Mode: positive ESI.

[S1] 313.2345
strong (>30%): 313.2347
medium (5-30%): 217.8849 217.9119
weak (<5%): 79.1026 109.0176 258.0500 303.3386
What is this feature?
Ion formula C16H34NaO4+; adduct and structure open. Another ion of the same compound would help confirm this. Elutes at 353 s.

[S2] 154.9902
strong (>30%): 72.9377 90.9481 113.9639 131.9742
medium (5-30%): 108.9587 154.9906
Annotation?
Reads as inorganic or metal-containing ion. Estimated probability 0.80. Elutes at 353 s.

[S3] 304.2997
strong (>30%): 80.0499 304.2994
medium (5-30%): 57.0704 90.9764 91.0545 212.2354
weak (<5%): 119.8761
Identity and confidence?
Fragment formulas: 91.0545 C7H7+, 80.0499 C5H6N+. [M]+ of C21H38N; a weak lead is Benzododecinium, CCCCCCCCCCCC[N+](C)(C)Cc1ccccc1 or something close to it. Estimated probability 0.68. Elutes at 359 s.
Chance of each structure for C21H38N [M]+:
Benzododecinium, CCCCCCCCCCCC[N+](C)(C)Cc1ccccc1: 0.68
Cetylpyridinium, CCCCCCCCCCCCCCCC[n+]1ccccc1: 0.06
something else: 0.26

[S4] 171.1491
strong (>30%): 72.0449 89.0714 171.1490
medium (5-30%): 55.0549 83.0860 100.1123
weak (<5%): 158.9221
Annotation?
Peaks explained: 100.1123 C6H14N+, 89.0714 C3H9N2O+, 83.0860 C6H11+, 72.0449 C3H6NO+, 55.0549 C4H7+. Ion C9H19N2O+, likely [M+H]+ of C9H18N2O; structure open. Estimated probability 0.90. Elutes at 359 s.
Chance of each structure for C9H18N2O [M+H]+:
3-Cyclohexyl-1,1-dimethylurea, CN(C)C(=O)NC1CCCCC1: 0.28
something else: 0.72

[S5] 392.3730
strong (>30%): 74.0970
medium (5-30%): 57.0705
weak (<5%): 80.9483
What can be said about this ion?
Ion formula probably C22H50NO4+. A better scan would help confirm this. Estimated probability 0.87. Elutes at 361 s.

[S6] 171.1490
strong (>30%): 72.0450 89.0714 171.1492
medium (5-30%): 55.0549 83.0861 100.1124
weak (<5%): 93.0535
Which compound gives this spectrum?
Assigned ions: 89.0714 C3H9N2O+, 72.0450 C3H6NO+. Ion C9H19N2O+, likely [M+H]+ of C9H18N2O; structure open. Estimated probability 0.90. Elutes at 365 s.
Chance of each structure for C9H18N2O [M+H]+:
3-Cyclohexyl-1,1-dimethylurea, CN(C)C(=O)NC1CCCCC1: 0.28
something else: 0.72

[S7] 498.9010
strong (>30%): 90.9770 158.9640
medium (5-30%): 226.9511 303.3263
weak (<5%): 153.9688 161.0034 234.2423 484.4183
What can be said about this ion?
Likely salt cluster ion: C7H3O10F6Na6+. Estimated probability 0.96. Elutes at 370 s.

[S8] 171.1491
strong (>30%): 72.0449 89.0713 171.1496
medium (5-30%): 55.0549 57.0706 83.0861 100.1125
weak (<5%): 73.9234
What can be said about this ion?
Fragments: 100.1125 C6H14N+, 89.0713 C3H9N2O+, 83.0861 C6H11+, 72.0449 C3H6NO+. Ion C9H19N2O+, likely [M+H]+ of C9H18N2O; structure open. Estimated probability 0.89. Elutes at 370 s.
Chance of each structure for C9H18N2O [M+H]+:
3-Cyclohexyl-1,1-dimethylurea, CN(C)C(=O)NC1CCCCC1: 0.28
something else: 0.72

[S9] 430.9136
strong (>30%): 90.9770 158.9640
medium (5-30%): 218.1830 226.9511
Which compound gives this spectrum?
Likely salt cluster ion: C6H6O12Na7+. Estimated probability 0.84. Elutes at 372 s.

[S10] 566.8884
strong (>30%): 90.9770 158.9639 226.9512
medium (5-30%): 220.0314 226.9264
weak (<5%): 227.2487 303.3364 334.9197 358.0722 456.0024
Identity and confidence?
Reads as inorganic or metal-containing ion. Estimated probability 0.80. Elutes at 373 s.

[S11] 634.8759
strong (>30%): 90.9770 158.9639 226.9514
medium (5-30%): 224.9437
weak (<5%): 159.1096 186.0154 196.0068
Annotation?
Reads as inorganic or metal-containing ion. Estimated probability 0.80. Elutes at 373 s.

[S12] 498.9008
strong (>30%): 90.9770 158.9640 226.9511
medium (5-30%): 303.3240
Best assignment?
Likely salt cluster ion: C7H3O10F6Na6+. Estimated probability 0.96. Elutes at 375 s.

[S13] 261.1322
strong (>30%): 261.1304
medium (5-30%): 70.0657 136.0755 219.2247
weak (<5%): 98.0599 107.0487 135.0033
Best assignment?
Fragments with one fitting formula: 136.0755 C8H10NO+, 107.0487 C7H7O+, 98.0599 C5H8NO+. Elutes at 376 s.

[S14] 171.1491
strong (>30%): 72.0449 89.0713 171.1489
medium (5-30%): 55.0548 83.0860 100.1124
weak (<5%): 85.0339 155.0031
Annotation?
Fragment formulas: 100.1124 C6H14N+, 89.0713 C3H9N2O+, 83.0860 C6H11+, 72.0449 C3H6NO+. Ion C9H19N2O+, likely [M+H]+ of C9H18N2O; structure open. Estimated probability 0.89. Elutes at 376 s.
Chance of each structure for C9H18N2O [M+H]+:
3-Cyclohexyl-1,1-dimethylurea, CN(C)C(=O)NC1CCCCC1: 0.28
something else: 0.72

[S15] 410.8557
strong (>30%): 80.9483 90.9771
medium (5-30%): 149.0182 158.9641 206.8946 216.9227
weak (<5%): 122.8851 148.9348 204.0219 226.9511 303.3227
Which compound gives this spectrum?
Reads as inorganic or metal-containing ion. Estimated probability 0.80. Elutes at 377 s.

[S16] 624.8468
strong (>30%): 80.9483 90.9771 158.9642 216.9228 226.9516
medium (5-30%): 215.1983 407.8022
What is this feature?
Reads as inorganic or metal-containing ion. Estimated probability 0.80. Elutes at 377 s.

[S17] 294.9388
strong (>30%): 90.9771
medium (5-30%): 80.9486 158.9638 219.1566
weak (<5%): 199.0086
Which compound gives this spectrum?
Reads as inorganic or metal-containing ion. Estimated probability 0.65. Elutes at 377 s.

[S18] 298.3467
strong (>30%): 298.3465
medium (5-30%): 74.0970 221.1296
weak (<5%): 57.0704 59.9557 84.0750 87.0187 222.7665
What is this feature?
Fragments: 74.0970 C4H12N+, 57.0704 C4H9+. Ion formula C20H44N+; adduct and structure open. Elutes at 378 s.

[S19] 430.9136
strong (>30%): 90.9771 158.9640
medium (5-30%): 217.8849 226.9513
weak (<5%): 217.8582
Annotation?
Likely salt cluster ion: C6H6O12Na7+. Estimated probability 0.84. Elutes at 378 s.

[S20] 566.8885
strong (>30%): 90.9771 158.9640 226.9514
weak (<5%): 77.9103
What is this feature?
Reads as inorganic or metal-containing ion. Estimated probability 0.80. Elutes at 378 s.

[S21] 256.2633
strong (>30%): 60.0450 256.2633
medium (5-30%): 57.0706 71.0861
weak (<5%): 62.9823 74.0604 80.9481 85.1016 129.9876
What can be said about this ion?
Likely N-tetradecylacetamide, CCCCCCCCCCCCCCNC(C)=O or a close isomer (C16H33NO, [M+H]+). Estimated probability 0.74. Elutes at 378 s.
Chance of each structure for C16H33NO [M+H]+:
N-tetradecylacetamide, CCCCCCCCCCCCCCNC(C)=O: 0.74
something else: 0.26

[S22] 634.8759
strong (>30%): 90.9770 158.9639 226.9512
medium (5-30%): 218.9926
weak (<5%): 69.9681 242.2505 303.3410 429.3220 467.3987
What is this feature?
Reads as inorganic or metal-containing ion. Estimated probability 0.80. Elutes at 379 s.

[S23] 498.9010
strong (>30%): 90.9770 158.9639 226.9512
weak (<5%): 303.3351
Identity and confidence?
Likely salt cluster ion: C7H3O10F6Na6+. Estimated probability 0.96. Elutes at 380 s.

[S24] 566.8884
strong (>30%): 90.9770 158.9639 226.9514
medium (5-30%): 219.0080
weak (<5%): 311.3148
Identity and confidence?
Reads as inorganic or metal-containing ion. Estimated probability 0.80. Elutes at 384 s.

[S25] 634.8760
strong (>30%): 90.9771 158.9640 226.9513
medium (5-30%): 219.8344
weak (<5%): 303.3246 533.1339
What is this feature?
Reads as inorganic or metal-containing ion. Estimated probability 0.80. Elutes at 384 s.

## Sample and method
Species: Escherichia coli
Mass spectrometer: Q Exactive HF
Preparation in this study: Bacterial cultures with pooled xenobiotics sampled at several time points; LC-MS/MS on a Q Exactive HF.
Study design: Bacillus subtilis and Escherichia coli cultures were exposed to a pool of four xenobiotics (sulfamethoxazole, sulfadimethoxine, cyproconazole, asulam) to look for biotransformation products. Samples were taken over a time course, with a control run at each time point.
Treatment: control (no xenobiotics)
Method: Q Exactive HF
Time: time point 2
Project: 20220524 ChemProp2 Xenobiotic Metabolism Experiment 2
